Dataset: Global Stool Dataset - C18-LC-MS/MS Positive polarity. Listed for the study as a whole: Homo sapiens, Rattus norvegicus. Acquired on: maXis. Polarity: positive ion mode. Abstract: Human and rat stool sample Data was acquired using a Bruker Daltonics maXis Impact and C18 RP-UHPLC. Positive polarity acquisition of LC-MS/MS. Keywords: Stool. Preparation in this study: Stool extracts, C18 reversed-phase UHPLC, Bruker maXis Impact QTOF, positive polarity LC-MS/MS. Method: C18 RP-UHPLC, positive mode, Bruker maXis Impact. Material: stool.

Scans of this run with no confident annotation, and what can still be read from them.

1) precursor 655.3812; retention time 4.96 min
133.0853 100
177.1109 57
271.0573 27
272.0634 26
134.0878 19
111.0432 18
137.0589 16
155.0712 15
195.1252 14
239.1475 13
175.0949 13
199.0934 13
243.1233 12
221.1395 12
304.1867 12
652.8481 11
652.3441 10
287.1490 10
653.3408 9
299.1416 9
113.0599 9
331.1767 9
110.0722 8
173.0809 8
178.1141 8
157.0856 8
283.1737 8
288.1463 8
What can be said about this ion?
By mass alone: 157.0856 C8H13O3+, 113.0599 C6H9O2+. No formula scored well. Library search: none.

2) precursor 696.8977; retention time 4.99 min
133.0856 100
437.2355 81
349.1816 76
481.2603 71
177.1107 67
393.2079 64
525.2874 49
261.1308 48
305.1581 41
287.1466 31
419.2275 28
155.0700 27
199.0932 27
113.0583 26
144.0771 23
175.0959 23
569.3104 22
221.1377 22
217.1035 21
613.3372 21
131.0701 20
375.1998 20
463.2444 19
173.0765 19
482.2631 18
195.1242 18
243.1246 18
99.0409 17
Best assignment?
By mass alone: 155.0700 C8H11O3+, 133.0856 C6H13O3+, 131.0701 C6H11O3+. No formula scored well. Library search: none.

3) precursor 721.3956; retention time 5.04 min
721.3922 100 precursor
718.3825 21
133.0850 14
718.8857 13
719.3887 9
177.1116 8
719.8835 7
393.2122 7 C19H29N4O5+
437.2347 6 C21H33N4O6+
481.2596 6
349.1807 6 C26H23N+•
287.1476 4
525.2896 4 C37H37N2O+ (loss of C6H16N2O5)
155.0700 4 C8H11O3+
305.1566 4
261.1322 3
526.2929 3 C34H40NO4+ (loss of C9H13N3O2)
243.1220 3
217.1046 3
438.2331 3 C34H30+•
111.0444 2 C6H7O2+
419.2197 2
375.2004 2 C19H27N4O4+
113.0605 2
181.0507 2
570.3154 2 C36H44NO5+ (loss of C7H9N3O)
109.0638 2 C7H9O+
551.3077 2 C32H43N2O6+ (loss of C11H10N2)
What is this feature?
Best ion formula, uncertain: C43H53N4O6+. This scan alone may not settle the call.

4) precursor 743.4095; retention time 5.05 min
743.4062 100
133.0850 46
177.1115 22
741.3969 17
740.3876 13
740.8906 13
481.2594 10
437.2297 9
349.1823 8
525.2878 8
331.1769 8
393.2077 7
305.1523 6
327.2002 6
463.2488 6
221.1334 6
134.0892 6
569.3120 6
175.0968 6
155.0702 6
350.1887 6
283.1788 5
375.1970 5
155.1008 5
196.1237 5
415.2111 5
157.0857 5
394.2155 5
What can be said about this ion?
By mass alone: 157.0857 C8H13O3+, 155.0702 C8H11O3+. No formula scored well. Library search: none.

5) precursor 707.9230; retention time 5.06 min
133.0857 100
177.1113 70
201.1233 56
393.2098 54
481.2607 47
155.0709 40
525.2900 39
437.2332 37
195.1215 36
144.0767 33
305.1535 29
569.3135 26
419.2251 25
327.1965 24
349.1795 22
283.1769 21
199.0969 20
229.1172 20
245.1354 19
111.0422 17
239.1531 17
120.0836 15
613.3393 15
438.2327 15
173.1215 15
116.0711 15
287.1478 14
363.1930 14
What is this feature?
By mass alone: 133.0857 C6H13O3+. No formula scored well. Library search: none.

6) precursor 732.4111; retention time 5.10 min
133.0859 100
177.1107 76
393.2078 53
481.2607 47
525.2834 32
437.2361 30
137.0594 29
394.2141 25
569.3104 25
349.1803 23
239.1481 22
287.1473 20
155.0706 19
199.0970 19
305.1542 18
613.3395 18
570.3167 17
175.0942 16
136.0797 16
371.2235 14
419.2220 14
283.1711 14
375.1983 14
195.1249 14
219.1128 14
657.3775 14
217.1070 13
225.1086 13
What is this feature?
Mass differences fit C2H5NO2 to 657.3775. By mass alone: 155.0706 C8H11O3+, 133.0859 C6H13O3+. No formula scored well. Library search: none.

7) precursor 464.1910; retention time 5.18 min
288.1583 100 C17H22NO3+ (loss of C6H8O6)
203.0699 84 C12H11O3+
289.1635 30
175.0727 14
137.0595 13 C8H9O2+
204.0729 11
464.1901 10 precursor
131.0827 8
171.0428 7 C11H7O2+
244.1124 6 C18H14N+
147.1141 6
138.0651 5
137.0852 5
161.0594 5 C10H9O2+
205.0809 5
176.0800 5
287.1381 5
343.1567 4
188.0434 4
277.2133 4
112.0727 4
262.9377 4
310.1035 4
130.0678 4
224.1256 4
114.0768 4
124.0710 4
278.1590 4
Best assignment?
Likely formula C23H29NO9 ([M+H]+, ion C23H30NO9+). Likely class: Organooxygen compounds.
Possible structures for C23H29NO9 [M+H]+ (probability): 0.20 COc1cc(C=CC=CC(=O)N2CCCCC2)ccc1OC1OC(C(=O)O)C(O)C(O)C1O (in silico) | 0.80 something else

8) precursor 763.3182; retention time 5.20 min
343.1649 100 C19H23N2O4+
519.1954 70 C25H31N2O10+
587.2847 45 C33H39N4O6+ (loss of C6H8O6)
763.3174 31 precursor
588.2870 23
520.1998 22
344.1680 21
464.2190 19
465.2232 18
589.2977 13
133.0850 13 C6H13O3+
177.1115 9 C8H17O4+
641.2523 7 C34H41O12+ (loss of C5H6N4)
466.2289 7
640.2520 7 C37H38NO9+ (loss of C2H9N3O3)
345.1708 4
525.2885 4
590.3006 4
283.1714 3
521.1994 3
134.0872 3
111.0443 3
419.2278 3
225.1104 3
569.3156 3
393.2087 2
113.0577 2
467.2343 2
Identity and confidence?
Likely formula C39H46N4O12 ([M+H]+, ion C39H47N4O12+). Likely class: Tetrapyrroles and derivatives.
Possible structures for C39H46N4O12 [M+H]+ (probability): 0.07 C=CC1=C(C)C(CC2=NC(=Cc3c(CCC(=O)O)c(C)c(CC4NC(=O)C(C)=C4C=C)n3C3OC(C(=O)O)C(O)C(O)C3O)C(CCC(=O)O)=C2C)NC1=O (in silico) | 0.03 C=CC1=C(C)C(Cc2[nH]c(C=C3N=C(CC4NC(=O)C(C)=C4C=C)C(C)=C3CCC(=O)O)c(CCC(=O)OC3OC(C(=O)O)C(O)C(O)C3O)c2C)NC1=O (in silico) | 0.90 something else

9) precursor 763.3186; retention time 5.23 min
343.1649 100 C19H23N2O4+
519.1951 81 C25H31N2O10+
587.2844 32 C33H39N4O6+ (loss of C6H8O6)
763.3196 30 precursor
344.1686 27
464.2162 24 C26H30N3O5+
465.2241 23
589.3002 21
520.2006 20
588.2900 14
133.0855 10 C6H13O3+
590.3101 8 C35H44NO7+ (loss of C4H3N3O5)
177.1116 6
466.2264 6
641.2590 6
642.2556 5
521.2075 5
640.2516 4
467.2358 4
331.1672 3
345.1663 3
137.0624 3
591.3123 3
436.2008 3
205.1038 3
301.1609 2
421.2335 2
283.1563 2
Best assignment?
Best ion formula, uncertain: C39H47N4O12+. Likely class: Tetrapyrroles and derivatives.
Possible structures for C39H46N4O12 [M+H]+ (probability): 0.07 C=CC1=C(C)C(CC2=NC(=Cc3c(CCC(=O)O)c(C)c(CC4NC(=O)C(C)=C4C=C)n3C3OC(C(=O)O)C(O)C(O)C3O)C(CCC(=O)O)=C2C)NC1=O (in silico) | 0.03 C=CC1=C(C)C(Cc2[nH]c(C=C3N=C(CC4NC(=O)C(C)=C4C=C)C(C)=C3CCC(=O)O)c(CCC(=O)OC3OC(C(=O)O)C(O)C(O)C3O)c2C)NC1=O (in silico) | 0.90 something else

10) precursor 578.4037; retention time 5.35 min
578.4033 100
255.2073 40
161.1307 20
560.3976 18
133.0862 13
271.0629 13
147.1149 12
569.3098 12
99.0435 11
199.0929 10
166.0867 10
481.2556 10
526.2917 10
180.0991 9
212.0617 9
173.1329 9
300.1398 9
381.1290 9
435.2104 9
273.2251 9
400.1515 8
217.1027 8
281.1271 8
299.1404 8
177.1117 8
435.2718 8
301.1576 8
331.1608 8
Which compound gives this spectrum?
Best ion formula, uncertain: C33H56NO7+. This scan alone may not settle the call.

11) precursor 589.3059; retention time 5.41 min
343.1693 100 C24H23O2+
344.1693 71
589.3042 26 precursor
464.2172 15
465.2238 13 C28H33O6+ (loss of C5H8N4)
466.2316 11 C26H32N3O5+ (loss of C7H9NO)
467.2395 9
345.1705 7
343.7747 4
468.2452 3
587.2861 3
164.0702 2
392.1941 1
297.1223 1
269.1281 1
What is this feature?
Tentatively C=CC1=C(C)C(CC2=NC(=Cc3[nH]c(CC4NC(=O)C(C)=C4CC)c(C)c3CCC(=O)O)C(CCC(=O)O)=C2C)NC1=O (C33H40N4O6, [M+H]+). Likely class: Tetrapyrroles and derivatives.
Possible structures for C33H40N4O6 [M+H]+ (probability): 0.58 C=CC1=C(C)C(CC2=NC(=Cc3[nH]c(CC4NC(=O)C(C)=C4CC)c(C)c3CCC(=O)O)C(CCC(=O)O)=C2C)NC1=O | 0.42 something else

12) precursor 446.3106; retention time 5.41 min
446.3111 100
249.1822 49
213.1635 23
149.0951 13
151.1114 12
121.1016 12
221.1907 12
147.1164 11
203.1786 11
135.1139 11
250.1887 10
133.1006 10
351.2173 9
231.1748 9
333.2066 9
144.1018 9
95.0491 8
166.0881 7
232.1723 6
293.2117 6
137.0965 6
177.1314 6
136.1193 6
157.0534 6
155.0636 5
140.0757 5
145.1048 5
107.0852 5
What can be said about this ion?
By mass alone: 151.1114 C10H15O+, 147.1164 C11H15+, 144.1018 C7H14NO2+, 133.1006 C10H13+, 121.1016 C9H13+, 107.0852 C8H11+, 95.0491 C6H7O+. No formula scored well. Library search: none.

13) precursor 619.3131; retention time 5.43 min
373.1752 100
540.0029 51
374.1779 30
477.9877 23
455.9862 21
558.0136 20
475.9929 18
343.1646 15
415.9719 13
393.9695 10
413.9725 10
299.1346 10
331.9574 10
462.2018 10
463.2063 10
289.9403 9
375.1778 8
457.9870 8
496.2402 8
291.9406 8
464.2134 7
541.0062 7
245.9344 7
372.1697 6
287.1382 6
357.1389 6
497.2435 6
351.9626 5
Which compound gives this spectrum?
Likely formula C34H42N4O7 ([M+H]+, ion C34H43N4O7+). Some main peaks are unassigned, so the spectrum may be mixed.

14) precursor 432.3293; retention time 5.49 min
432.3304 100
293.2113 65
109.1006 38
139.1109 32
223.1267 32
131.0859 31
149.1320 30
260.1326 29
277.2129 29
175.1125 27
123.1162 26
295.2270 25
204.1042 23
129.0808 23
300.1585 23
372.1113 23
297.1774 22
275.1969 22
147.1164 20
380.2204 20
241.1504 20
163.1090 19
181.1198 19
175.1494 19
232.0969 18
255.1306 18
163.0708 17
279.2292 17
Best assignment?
By mass alone: 149.1320 C11H17+, 147.1164 C11H15+, 131.0859 C10H11+, 123.1162 C9H15+, 109.1006 C8H13+. No formula scored well. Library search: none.

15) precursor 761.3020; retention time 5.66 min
462.2016 100
463.2069 84
587.2841 63
639.2403 57
585.2688 50 C33H37N4O6+ (loss of C6H8O6)
638.2340 39
588.2897 32
464.2086 29
346.1903 24 C22H24N3O+
586.2728 20
640.2430 19
419.2131 17
761.3062 16 precursor
390.1786 14 C23H24N3O3+
641.2611 12 C35H37N4O8+ (loss of C4H8O4)
445.2018 12
299.1367 12 C17H19N2O3+
180.0977 10 C5H14N3O4+
446.1948 9
595.2529 9
287.1501 8
465.2142 7
301.1533 7 C17H21N2O3+
272.1551 7
409.1726 7
581.2257 7 C34H33N2O7+ (loss of C5H12N2O5)
642.2412 7 C35H36N3O9+ (loss of C4H9NO3)
566.2100 7 C29H32N3O9+ (loss of C10H13NO3)
Identity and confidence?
Best ion formula, uncertain: C39H45N4O12+. This scan alone may not settle the call.
Possible structures for C39H44N4O12 [M+H]+ (probability): 0.13 Bilirubin glucuronide, C=CC1=C(C)C(=Cc2[nH]c(Cc3[nH]c(C=C4NC(=O)C(C)=C4C=C)c(C)c3CCC(=O)O)c(CCC(=O)OC3OC(C(=O)O)C(O)C(O)C3O)c2C)NC1=O | 0.07 mono(glucosyluronic acid)bilirubin, C=CC1=C(C)C(=Cc2[nH]c(Cc3[nH]c(C=C4NC(=O)C(C)=C4C=C)c(C)c3CCC(=O)OC3OC(C(=O)O)C(O)C(O)C3O)c(CCC(=O)O)c2C)NC1=O | 0.03 C=CC1=C(C)C(=Cc2[nH]c(Cc3[nH]c(C=C4NC(=O)C(C)=C4C=C)c(C)c3CCC(=O)O)c(CCC(=O)OC3C(O)OC(C(=O)O)C(O)C3O)c2C)NC1=O | 0.77 something else

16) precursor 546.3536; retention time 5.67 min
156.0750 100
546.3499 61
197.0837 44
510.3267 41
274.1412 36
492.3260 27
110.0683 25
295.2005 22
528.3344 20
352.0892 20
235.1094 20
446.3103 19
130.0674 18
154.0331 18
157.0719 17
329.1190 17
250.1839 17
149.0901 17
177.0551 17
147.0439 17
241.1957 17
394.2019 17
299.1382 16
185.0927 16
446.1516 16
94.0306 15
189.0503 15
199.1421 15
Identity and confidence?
Best ion formula, uncertain: C30H48N3O6+. This scan alone may not settle the call.

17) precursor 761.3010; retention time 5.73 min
463.2078 100
462.1996 80 C26H28N3O5+
639.2395 56
585.2661 49
464.2130 37
390.1825 35 C28H24NO+
761.3016 33 precursor
638.2340 32
587.2809 28
586.2718 26 C30H40N3O9+ (loss of C9H5NO3)
640.2442 25
404.1974 25
419.2166 25 C22H31N2O6+
346.1888 24 C22H24N3O+
299.1382 17 C17H19N2O3+
588.2897 16
465.2183 15
446.1953 13
641.2443 12
347.1932 11
420.2263 10 C25H30N3O3+
391.1779 9
595.2545 9
159.1169 8 C12H15+
331.1639 8 C18H23N2O4+
287.1314 8 C10H23O9+
219.1717 7
311.1711 7 C14H23N4O4+
Best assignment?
Best ion formula, uncertain: C39H45N4O12+. This scan alone may not settle the call.
Possible structures for C39H44N4O12 [M+H]+ (probability): 0.17 Bilirubin glucuronide, C=CC1=C(C)C(=Cc2[nH]c(Cc3[nH]c(C=C4NC(=O)C(C)=C4C=C)c(C)c3CCC(=O)O)c(CCC(=O)OC3OC(C(=O)O)C(O)C(O)C3O)c2C)NC1=O | 0.09 mono(glucosyluronic acid)bilirubin, C=CC1=C(C)C(=Cc2[nH]c(Cc3[nH]c(C=C4NC(=O)C(C)=C4C=C)c(C)c3CCC(=O)OC3OC(C(=O)O)C(O)C(O)C3O)c(CCC(=O)O)c2C)NC1=O | 0.04 C=CC1=C(C)C(=Cc2[nH]c(Cc3[nH]c(C=C4NC(=O)C(C)=C4C=C)c(C)c3CCC(=O)O)c(CCC(=O)OC3C(O)OC(C(=O)O)C(O)C3O)c2C)NC1=O | 0.03 C=CC1=C(C)C(=CC2=NC(Cc3[nH]c(C=C4NC(=O)C(C)=C4C=C)c(C)c3CCC(=O)OC3OC(C(=O)O)C(O)C(O)C3O)C(CCC(=O)O)=C2C)NC1=O | 0.67 something else

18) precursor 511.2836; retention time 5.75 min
511.2833 100 precursor
144.1022 32 C7H14NO2+
331.1883 28 C20H27O4+ (loss of C6H16N2O2S)
187.1491 19
159.1138 14
145.1010 13 C11H13+
148.0970 13 C6H14NO3+
107.0857 12 C8H11+
131.0841 12 C10H11+
117.0663 12 C4H9N2O2+
119.0866 12
242.1353 12
157.0981 11
110.0682 10
130.0843 10
204.1166 10
229.1559 10
91.0546 10 C7H7+
274.1067 10 C15H16NO4+
345.1452 10 C15H25N2O5S+ (loss of C11H18O)
308.1683 9 C17H26NO2S+
392.2643 9 C22H36N2O4+•
129.0732 8 C7H13S+
147.0390 8 C4H7N2O4+
343.1695 8
161.1319 8 C12H17+
153.0626 8
329.1492 8
Best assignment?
Best ion formula, uncertain: C26H43N2O6S+. This scan alone may not settle the call.
Possible structures for C26H42N2O6S [M+H]+ (probability): 0.25 Leukotriene d4 methyl ester, CCCCCC=CCC=CC=CC=CC(SCC(N)C(=O)NCC(=O)O)C(O)CCCC(=O)OC | 0.75 something else

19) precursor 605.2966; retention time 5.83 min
357.1780 100 C20H25N2O4+
180.1024 48
462.1989 39 C26H28N3O5+ (loss of C7H13NO2)
299.1390 34 C17H19N2O3+
587.2815 32 C33H39N4O6+ (loss of H2O)
301.1539 31 C17H21N2O3+
358.1852 25 C17H28NO7+
463.2107 21 C28H31O6+ (loss of C5H10N4O)
464.2091 20 C30H28N2O3+•
303.1676 18 C17H23N2O3+
466.2036 18
603.3275 16
588.2880 15 C33H40N4O6+•
164.0707 15 C9H10NO2+
257.1362 14 C13H21O5+
182.0774 14
301.1949 14 C23H25+
271.0576 13
376.1681 13
278.1625 12 C18H20N3+
297.1321 12
419.2150 12 C22H31N2O6+ (loss of C11H10N2O)
407.2223 12
255.1399 11
390.1838 11
447.1573 11 C30H23O4+ (loss of C3H18N4O3)
162.1104 11
385.2591 11
What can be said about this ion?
Likely formula C33H40N4O7 ([M+H]+, ion C33H41N4O7+). Likely class: Tetrapyrroles and derivatives. This scan alone may not settle the call.
